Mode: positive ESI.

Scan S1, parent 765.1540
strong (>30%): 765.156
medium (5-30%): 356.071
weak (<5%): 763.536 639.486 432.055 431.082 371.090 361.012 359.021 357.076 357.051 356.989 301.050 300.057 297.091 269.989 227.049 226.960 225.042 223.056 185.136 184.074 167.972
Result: Likely siloxane background ion. This scan alone may not settle the call. (p = 0.93). RT 9.5 min.

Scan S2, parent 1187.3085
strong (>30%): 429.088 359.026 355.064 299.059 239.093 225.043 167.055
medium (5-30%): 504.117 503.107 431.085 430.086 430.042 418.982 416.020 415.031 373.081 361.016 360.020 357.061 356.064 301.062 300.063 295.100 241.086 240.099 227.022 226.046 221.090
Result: Likely siloxane background ion. (p = 0.95). RT 9.5 min.

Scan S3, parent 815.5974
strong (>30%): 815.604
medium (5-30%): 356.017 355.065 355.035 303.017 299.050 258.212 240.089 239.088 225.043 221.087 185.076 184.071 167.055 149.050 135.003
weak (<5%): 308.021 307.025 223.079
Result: Ion formula probably C48H84N2O6P+. This scan alone may not settle the call. RT 9.6 min.

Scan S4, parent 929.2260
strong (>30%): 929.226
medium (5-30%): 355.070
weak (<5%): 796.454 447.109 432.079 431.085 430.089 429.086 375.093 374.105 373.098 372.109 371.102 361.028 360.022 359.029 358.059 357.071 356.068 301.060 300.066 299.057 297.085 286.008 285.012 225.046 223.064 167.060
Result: Likely siloxane background ion. This scan alone may not settle the call. (p = 0.93). RT 9.7 min.

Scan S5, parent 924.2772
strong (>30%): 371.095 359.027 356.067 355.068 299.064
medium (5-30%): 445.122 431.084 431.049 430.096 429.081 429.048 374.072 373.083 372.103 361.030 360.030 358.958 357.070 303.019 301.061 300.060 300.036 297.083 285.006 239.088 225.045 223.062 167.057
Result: Likely siloxane background ion. (p = 0.95). RT 9.7 min.

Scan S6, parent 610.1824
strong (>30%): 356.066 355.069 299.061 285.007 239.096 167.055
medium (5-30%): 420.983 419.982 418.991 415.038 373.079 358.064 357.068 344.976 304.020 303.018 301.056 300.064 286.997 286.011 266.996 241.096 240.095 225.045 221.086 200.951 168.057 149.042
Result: Likely siloxane background ion. (p = 0.95). RT 9.7 min.

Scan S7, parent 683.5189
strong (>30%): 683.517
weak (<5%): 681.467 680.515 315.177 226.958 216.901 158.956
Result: Ion formula probably C36H72N2NaO8+. This ion alone may not settle the call. RT 9.7 min.

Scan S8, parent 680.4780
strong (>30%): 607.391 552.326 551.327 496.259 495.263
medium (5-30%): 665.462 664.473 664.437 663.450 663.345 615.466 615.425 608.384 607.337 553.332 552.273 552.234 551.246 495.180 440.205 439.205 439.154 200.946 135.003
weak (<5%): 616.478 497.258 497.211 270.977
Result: Ion formula probably C42H67NO4P+. Likely class: Organic phosphoric acids and derivatives. This scan alone may not settle the call. (p = 0.73). RT 9.8 min.
Peak formulas, by exact mass: 663.450: C42H64O4P+ loss of NH3; 608.384: C37H55NO4P+ loss of C5H12; 607.391: C38H56O4P+ loss of C4H11N; 552.326: C33H47NO4P+ loss of C9H20; 551.327: C34H48O4P+ loss of C8H19N; 496.259: C29H39NO4P+ loss of C13H28; 495.263: C30H40O4P+ loss of C12H27N; 439.205: C26H32O4P+

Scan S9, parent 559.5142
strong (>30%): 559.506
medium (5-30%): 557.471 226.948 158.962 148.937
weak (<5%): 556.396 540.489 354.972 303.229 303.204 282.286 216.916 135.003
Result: Likely inorganic or metal-containing ion. This scan alone may not settle the call. (p = 0.74). RT 9.9 min.

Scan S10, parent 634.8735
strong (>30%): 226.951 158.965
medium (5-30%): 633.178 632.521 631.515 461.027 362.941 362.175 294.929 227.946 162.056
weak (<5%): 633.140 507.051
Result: Likely inorganic or metal-containing ion. (p = 0.80). RT 10.2 min.

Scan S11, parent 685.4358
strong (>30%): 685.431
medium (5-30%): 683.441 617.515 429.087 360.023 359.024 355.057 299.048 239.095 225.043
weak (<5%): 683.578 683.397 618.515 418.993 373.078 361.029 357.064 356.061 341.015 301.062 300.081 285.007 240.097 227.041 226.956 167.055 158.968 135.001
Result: Likely siloxane background ion. This scan alone may not settle the call. (p = 0.93). RT 10.3 min.

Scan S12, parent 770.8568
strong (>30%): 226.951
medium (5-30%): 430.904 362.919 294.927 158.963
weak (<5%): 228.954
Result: Reads as salt cluster ion (C11H7O18F6Na10+). (p = 0.90). RT 10.5 min.

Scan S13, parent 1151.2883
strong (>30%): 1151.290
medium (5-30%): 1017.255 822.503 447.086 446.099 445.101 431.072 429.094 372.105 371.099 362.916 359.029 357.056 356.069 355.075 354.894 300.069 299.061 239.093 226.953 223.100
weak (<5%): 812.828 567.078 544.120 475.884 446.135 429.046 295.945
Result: Likely siloxane background ion. This scan alone may not settle the call. (p = 0.90). RT 10.6 min.

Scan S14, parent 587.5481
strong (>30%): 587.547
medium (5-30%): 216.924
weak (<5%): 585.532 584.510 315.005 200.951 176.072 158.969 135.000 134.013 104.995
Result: Likely inorganic or metal-containing ion. This scan alone may not settle the call. (p = 0.78). RT 10.6 min.

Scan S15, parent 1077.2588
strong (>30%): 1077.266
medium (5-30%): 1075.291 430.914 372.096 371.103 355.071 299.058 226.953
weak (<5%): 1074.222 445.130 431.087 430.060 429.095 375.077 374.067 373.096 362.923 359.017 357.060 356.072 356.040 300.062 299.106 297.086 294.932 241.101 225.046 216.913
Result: Likely siloxane background ion. This scan alone may not settle the call. (p = 0.93). RT 10.7 min.

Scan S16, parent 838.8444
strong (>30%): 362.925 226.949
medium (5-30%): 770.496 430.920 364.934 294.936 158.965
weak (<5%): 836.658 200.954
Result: Reads as salt cluster ion (C12H8O20F6Na11+). (p = 0.89). RT 10.8 min.

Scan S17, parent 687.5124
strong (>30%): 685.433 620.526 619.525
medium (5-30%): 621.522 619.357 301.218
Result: Likely inorganic or metal-containing ion. (p = 0.80). RT 10.8 min.

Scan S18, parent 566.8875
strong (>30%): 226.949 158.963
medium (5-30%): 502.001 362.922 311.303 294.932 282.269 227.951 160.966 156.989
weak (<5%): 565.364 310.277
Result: Reads as salt cluster ion (C8O8F12Na5+). (p = 0.86). RT 10.8 min.

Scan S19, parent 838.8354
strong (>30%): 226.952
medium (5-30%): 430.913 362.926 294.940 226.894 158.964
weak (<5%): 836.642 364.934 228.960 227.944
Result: Reads as salt cluster ion (C12H8O20F6Na11+). (p = 0.89). RT 10.9 min.

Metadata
Source given for the study: animalia
Instrument: maXis
Preparation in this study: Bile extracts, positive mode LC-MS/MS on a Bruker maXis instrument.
Material: bile
Method: positive mode LC-MS/MS, maXis
Data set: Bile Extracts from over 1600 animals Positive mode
